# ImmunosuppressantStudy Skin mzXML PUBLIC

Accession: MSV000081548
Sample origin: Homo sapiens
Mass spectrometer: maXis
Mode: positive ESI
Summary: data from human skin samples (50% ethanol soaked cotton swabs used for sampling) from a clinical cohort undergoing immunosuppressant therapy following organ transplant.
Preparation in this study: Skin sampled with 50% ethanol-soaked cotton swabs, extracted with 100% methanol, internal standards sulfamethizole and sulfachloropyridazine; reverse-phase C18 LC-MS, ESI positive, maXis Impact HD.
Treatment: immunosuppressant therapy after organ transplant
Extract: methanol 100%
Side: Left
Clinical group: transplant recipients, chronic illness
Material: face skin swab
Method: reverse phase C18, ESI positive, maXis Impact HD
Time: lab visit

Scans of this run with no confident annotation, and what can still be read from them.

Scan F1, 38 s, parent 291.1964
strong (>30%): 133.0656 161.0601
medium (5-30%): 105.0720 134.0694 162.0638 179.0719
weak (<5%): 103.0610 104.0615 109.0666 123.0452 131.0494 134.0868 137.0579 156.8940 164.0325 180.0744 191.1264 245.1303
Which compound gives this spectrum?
Ranked ion formulas (unconfirmed): C18H27O3+ (score 0.72, explains 45%). If C18H27O3+: fragment formulas: 179.0719 C10H11O3+, 161.0601 C10H9O2+, 133.0656 C9H9O+. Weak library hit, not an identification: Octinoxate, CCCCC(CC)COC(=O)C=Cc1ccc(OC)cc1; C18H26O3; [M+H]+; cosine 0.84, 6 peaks.

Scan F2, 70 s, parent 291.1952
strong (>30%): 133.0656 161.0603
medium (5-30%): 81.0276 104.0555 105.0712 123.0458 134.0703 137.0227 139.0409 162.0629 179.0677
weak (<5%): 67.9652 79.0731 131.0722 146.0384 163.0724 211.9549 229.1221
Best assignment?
Ranked ion formulas (unconfirmed): C18H27O3+ (score 0.50, explains 37%). If C18H27O3+: fragment formulas: 229.1221 C15H17O2+, 161.0603 C10H9O2+, 133.0656 C9H9O+, 105.0712 C8H9+. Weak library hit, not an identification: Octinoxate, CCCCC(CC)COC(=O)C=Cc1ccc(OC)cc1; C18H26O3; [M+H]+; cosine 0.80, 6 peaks.

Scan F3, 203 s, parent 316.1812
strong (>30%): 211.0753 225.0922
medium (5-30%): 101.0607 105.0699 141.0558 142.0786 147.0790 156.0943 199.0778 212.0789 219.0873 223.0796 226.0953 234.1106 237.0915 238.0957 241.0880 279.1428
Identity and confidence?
Fragments with one fitting formula: 105.0699 C8H9+, 101.0607 C5H9O2+.

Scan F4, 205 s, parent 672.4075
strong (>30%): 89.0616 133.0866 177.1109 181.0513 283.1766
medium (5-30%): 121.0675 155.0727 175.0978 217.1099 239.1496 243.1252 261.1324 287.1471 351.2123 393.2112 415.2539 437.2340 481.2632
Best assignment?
Not annotated.

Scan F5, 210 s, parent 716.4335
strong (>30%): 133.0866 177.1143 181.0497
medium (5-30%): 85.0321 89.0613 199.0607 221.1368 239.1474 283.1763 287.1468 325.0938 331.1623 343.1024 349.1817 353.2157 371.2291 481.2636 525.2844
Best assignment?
Unknown.

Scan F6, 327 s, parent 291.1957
strong (>30%): 161.0606 [C10H9O2+ (loss of C8H18O)]
medium (5-30%): 82.0382 95.0849 99.0826 122.1069 133.0663 [C9H9O+ (loss of C9H18O2)] 133.0983 134.0673 151.1125 [C10H15O+ (loss of C8H12O2)] 162.0628 177.1300 195.1243 235.0562 237.0879 262.1143
What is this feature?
Ion C18H27O3+, likely [M+H]+ of C18H26O3; structure open. Class: Cinnamic acids and derivatives. Confidence 0.83.
Candidates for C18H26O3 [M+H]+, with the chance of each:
- Octinoxate, CCCCC(CC)COC(=O)C=Cc1ccc(OC)cc1 (23%)
- octyl 3-(4-methoxyphenyl)prop-2-enoate, CCCCCCCCOC(=O)C=Cc1ccc(OC)cc1 (7%)
- none of these (70%)

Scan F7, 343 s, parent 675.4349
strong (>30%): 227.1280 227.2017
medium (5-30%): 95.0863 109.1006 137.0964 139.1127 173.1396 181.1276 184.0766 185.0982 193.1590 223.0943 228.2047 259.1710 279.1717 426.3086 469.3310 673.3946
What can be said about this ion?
Fragments with one fitting formula: 173.1396 C7H17N4O+, 139.1127 C9H15O+, 95.0863 C7H11+.

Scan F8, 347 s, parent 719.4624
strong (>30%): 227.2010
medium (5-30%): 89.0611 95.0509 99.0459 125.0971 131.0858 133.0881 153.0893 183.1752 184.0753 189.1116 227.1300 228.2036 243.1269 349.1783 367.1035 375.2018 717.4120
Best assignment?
Fragments with one fitting formula: 131.0858 C10H11+, 125.0971 C8H13O+, 89.0611 C4H9O2+.

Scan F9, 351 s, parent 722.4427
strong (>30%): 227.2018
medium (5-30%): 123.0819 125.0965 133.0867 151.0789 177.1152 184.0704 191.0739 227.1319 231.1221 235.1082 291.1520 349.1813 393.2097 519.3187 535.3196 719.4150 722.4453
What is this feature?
Fragments with one fitting formula: 123.0819 C8H11O+.

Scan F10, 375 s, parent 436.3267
strong (>30%): 201.1492 [C11H21O3+]
medium (5-30%): 145.1217 202.1515 203.1502 227.2004 [C14H27O2+] 275.1842 327.2529 [C19H35O4+ (loss of C3H11NO3)] 401.2933 [C22H41O6+ (loss of H2O + NH3)]
weak (<5%): 127.1152 146.1275 276.1937 328.2541 355.2789 379.1860
Annotation?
Tentative composition C22H46NO7+. Confidence 0.77.
Candidates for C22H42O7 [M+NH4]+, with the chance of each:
- CCCCCCCC(=O)OCC(O)COCC(O)COC(=O)CCCCCCC (23%)
- [3-(2,3-dihydroxypropoxy)-2-octanoyloxypropyl] octanoate, CCCCCCCC(=O)OCC(COCC(O)CO)OC(=O)CCCCCCC (13%)
- none of these (64%)

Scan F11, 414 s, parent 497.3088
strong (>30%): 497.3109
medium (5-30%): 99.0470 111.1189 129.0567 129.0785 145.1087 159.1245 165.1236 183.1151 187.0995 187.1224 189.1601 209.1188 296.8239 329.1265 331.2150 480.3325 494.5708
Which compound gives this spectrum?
Fragments with one fitting formula: 165.1236 C6H17N2O3+, 159.1245 C6H15N4O+, 145.1087 C5H13N4O+.

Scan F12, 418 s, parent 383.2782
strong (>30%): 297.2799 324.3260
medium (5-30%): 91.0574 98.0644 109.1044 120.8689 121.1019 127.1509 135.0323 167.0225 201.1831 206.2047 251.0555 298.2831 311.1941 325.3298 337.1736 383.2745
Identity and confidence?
Precursor loses C3H2O3 to 297.2799. Fragments with one fitting formula: 121.1019 C9H13+.

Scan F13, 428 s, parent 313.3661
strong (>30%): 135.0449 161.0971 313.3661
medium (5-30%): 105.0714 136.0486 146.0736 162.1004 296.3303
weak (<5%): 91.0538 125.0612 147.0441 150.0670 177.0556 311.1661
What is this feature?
Fragments with one fitting formula: 105.0714 C8H9+.

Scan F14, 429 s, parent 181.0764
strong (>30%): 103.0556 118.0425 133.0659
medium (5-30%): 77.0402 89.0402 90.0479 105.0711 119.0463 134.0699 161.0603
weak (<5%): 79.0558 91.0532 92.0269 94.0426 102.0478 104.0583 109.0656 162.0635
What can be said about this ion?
Fragments with one fitting formula: 105.0711 C8H9+, 103.0556 C8H7+.

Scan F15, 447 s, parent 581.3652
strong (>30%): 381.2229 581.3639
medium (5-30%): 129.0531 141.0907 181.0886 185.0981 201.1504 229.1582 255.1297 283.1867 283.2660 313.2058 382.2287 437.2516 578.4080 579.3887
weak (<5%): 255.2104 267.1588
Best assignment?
Unknown.

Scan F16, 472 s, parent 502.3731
strong (>30%): 141.0917 [C8H13O2+] 201.1497 [C11H21O3+] 327.2536 [C19H35O4+ (loss of C8H17NO3)] 341.2316
medium (5-30%): 99.1171 [C7H15+] 113.0970 [C7H13O+] 136.0849 141.0497 142.0973 181.0834 193.1231 [C12H17O2+] 209.1183 [C12H17O3+] 213.1105 328.2512 [C18H34NO4+ (loss of C9H18O3)] 387.2794 481.3802 499.3726 500.3853
What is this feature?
Tentative composition C27H52NO7+. Confidence 0.86.

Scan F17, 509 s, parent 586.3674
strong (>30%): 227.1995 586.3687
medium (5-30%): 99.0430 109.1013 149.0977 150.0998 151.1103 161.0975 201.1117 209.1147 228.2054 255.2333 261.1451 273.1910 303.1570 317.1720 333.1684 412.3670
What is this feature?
Fragments with one fitting formula: 149.0977 C10H13O+, 109.1013 C8H13+.

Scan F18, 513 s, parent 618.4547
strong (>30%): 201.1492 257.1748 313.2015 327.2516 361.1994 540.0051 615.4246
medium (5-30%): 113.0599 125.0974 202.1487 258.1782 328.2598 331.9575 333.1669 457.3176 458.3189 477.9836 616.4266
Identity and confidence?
Fragments with one fitting formula: 125.0974 C8H13O+.

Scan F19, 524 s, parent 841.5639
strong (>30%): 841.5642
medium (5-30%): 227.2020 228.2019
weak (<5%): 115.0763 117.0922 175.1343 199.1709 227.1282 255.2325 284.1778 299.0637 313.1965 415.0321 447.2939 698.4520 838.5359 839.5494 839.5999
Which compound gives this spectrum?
Fragments with one fitting formula: 117.0922 C6H13O2+, 115.0763 C6H11O2+.

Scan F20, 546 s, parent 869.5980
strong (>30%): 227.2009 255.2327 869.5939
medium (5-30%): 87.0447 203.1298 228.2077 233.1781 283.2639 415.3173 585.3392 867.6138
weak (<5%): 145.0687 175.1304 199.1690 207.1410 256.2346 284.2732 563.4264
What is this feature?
Fragments with one fitting formula: 87.0447 C4H7O2+.

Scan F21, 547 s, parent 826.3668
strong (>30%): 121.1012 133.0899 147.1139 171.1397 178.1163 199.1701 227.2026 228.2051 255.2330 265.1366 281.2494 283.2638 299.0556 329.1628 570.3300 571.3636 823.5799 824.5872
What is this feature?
Fragments with one fitting formula: 171.1397 C10H19O2+, 121.1012 C9H13+.

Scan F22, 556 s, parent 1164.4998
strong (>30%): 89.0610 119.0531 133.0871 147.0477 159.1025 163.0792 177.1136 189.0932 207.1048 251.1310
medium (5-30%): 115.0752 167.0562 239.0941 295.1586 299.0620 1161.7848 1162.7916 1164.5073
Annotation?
Fragments with one fitting formula: 133.0871 C6H13O3+, 89.0610 C4H9O2+.

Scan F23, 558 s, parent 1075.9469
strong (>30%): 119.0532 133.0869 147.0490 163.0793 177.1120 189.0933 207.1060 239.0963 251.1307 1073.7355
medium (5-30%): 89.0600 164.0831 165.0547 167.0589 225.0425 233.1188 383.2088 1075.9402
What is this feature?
Fragments with one fitting formula: 133.0869 C6H13O3+, 89.0600 C4H9O2+.

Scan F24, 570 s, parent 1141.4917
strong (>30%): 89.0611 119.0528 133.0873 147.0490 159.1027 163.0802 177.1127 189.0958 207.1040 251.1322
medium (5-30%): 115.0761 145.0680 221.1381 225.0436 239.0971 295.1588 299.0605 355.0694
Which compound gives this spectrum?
Fragments with one fitting formula: 159.1027 C8H15O3+, 133.0873 C6H13O3+, 89.0611 C4H9O2+.

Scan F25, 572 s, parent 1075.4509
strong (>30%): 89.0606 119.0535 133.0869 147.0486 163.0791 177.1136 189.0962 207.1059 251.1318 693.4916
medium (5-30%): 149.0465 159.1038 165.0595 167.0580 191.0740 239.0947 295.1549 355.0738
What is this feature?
Fragments with one fitting formula: 133.0869 C6H13O3+, 89.0606 C4H9O2+.
